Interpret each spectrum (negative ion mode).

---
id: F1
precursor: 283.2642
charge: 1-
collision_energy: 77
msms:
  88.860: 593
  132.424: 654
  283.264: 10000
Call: The ion is C18H35O2-. A better scan would help confirm this. RT = 19.1 min

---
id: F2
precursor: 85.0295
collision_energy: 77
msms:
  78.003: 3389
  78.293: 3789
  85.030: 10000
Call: Ion formula probably C4H5O2-. A better scan would help confirm this. RT = 19.2 min

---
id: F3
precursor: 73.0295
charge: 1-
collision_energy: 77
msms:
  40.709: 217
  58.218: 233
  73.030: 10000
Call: The ion is C3H5O2-. A better scan would help confirm this. RT = 19.2 min

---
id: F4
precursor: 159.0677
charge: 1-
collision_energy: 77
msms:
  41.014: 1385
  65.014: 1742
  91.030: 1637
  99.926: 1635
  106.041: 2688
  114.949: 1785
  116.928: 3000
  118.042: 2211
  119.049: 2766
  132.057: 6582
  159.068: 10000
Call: C8H7N4-; most likely C8H8N4 as [M-H]-. No structure assigned. RT = 19.1 min

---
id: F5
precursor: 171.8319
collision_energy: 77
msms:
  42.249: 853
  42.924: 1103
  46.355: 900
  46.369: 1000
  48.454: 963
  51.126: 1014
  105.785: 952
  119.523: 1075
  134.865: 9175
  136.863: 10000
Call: Reads as inorganic or metal-containing ion. A better scan would help confirm this. The spectrum may be mixed. RT = 19.1 min

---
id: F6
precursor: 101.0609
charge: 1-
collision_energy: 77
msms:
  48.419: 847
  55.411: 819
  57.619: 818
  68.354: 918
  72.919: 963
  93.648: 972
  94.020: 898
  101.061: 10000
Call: The ion is C5H9O2-. A better scan would help confirm this. RT = 19.1 min

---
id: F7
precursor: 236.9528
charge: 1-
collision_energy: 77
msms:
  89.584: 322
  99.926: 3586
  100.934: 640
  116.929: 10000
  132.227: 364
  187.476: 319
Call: Reads as inorganic or metal-containing ion. A better scan would help confirm this. RT = 19.1 min

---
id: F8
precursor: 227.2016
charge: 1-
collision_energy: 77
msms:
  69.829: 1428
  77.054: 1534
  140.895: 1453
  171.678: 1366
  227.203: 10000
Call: The ion is C14H27O2-. A better scan would help confirm this. RT = 19.2 min

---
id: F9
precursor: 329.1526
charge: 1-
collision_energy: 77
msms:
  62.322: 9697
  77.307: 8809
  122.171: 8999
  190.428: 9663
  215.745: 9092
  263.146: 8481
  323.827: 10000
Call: Ion formula probably C17H26ClO4-. A better scan would help confirm this. Some main peaks are unassigned, so the spectrum may be mixed. RT = 19.2 min

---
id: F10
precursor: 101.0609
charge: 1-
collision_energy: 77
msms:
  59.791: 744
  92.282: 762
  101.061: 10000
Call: The ion is C5H9O2-. A better scan would help confirm this. RT = 19.2 min

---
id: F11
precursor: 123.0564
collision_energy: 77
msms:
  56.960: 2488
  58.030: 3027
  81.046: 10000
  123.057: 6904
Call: C6H7N2O-; most likely C6H8N2O as [M-H]-. No structure assigned. RT = 19.1 min.
Ranked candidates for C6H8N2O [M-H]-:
  1-(5-imino-2H-pyrrol-1-yl)ethanone, CC(=O)N1CC=CC1=N, p=14%
  something else, p=86%

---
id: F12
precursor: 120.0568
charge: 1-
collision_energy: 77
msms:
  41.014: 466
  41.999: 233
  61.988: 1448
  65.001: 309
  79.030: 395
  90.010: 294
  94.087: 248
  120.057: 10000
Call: The ion is C6H6N3-. The spectrum may be mixed. RT = 19.2 min

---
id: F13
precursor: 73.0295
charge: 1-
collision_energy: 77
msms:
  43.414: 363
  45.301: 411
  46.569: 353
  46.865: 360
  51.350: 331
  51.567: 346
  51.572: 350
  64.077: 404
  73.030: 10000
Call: Ion formula probably C3H5O2-. A better scan would help confirm this. RT = 19.2 min

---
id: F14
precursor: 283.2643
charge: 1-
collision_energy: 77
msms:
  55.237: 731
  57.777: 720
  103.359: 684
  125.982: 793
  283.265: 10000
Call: The ion is C18H35O2-. A better scan would help confirm this. RT = 19.1 min

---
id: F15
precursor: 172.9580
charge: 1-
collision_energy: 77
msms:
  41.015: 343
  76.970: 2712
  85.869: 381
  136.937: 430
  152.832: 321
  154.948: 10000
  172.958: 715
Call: Ion formula probably C2H5O5S2-. A better scan would help confirm this. RT = 19.1 min

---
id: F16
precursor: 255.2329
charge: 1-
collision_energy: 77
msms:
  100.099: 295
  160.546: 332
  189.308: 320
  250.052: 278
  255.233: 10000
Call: The ion is C16H31O2-. A better scan would help confirm this. RT = 19.1 min

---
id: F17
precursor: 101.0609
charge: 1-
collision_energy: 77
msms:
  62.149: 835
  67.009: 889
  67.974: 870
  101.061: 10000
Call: Ion formula probably C5H9O2-. A better scan would help confirm this. RT = 19.1 min

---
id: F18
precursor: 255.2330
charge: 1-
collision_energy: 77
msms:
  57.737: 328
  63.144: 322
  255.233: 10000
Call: Ion formula probably C16H31O2-. A better scan would help confirm this. RT = 19.1 min

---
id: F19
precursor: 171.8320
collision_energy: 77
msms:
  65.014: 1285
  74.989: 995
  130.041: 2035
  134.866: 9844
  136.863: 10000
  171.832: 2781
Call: Reads as inorganic or metal-containing ion. A better scan would help confirm this. RT = 19.1 min

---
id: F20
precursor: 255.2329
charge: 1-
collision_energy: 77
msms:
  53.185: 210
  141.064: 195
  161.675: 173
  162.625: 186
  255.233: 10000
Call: The ion is C16H31O2-. A better scan would help confirm this. RT = 19.2 min

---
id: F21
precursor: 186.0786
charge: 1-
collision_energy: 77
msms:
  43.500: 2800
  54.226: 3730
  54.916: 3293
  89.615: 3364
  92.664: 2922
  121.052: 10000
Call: The ion is C9H8N5-. A better scan would help confirm this. Some main peaks are unassigned, so the spectrum may be mixed. RT = 19.1 min

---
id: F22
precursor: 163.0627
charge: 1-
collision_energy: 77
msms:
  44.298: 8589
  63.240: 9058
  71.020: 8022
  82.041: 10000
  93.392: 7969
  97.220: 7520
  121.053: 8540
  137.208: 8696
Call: Ion formula probably C7H7N4O-. Some main peaks are unassigned, so the spectrum may be mixed. RT = 19.2 min

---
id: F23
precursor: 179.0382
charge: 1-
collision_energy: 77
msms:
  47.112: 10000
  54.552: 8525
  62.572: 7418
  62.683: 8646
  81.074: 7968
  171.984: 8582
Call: Ion formula probably C6H11O4S-. A better scan would help confirm this. Some main peaks are unassigned, so the spectrum may be mixed. RT = 19.2 min

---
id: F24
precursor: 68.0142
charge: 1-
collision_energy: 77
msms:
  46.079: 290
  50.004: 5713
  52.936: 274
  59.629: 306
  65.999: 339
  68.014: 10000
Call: C3H2NO-; most likely C3H3NO as [M-H]-. No structure assigned. RT = 19.2 min.
Ranked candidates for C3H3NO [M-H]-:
  Propiolamide, C#CC(N)=O, p=21%
  2-aminocycloprop-2-en-1-one, Nc1cc1=O, p=18%
  3-iminoprop-2-enal, N=C=CC=O, p=6%
  something else, p=55%

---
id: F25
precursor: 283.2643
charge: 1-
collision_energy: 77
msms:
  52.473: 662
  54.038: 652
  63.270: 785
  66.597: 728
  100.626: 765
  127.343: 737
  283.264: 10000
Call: The ion is C18H35O2-. A better scan would help confirm this. RT = 19.2 min

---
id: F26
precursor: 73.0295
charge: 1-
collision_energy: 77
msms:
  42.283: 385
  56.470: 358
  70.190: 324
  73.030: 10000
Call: Ion formula probably C3H5O2-. A better scan would help confirm this. RT = 19.1 min

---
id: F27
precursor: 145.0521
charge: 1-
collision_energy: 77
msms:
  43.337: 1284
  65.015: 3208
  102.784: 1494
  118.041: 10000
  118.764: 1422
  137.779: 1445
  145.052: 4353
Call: C7H5N4-; most likely C7H6N4 as [M-H]-. No structure assigned. RT = 19.1 min

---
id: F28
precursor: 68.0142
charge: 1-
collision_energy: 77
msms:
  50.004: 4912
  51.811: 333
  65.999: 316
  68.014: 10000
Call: C3H2NO-; most likely C3H3NO as [M-H]-. No structure assigned. A better scan would help confirm this. RT = 19.1 min

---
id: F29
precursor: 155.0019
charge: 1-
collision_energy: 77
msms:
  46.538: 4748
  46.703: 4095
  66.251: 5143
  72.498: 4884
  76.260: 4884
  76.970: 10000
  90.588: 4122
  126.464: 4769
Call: The ion is C3H7O5S-. A better scan would help confirm this. RT = 19.2 min

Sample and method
Organism: Escherichia coli
Acquired on: Thermo Orbitrap Exploris 240
Dose: 4x MIC
Strain: clinical isolate
Material: bacterial cell pellet
Time: 2 h
Dataset: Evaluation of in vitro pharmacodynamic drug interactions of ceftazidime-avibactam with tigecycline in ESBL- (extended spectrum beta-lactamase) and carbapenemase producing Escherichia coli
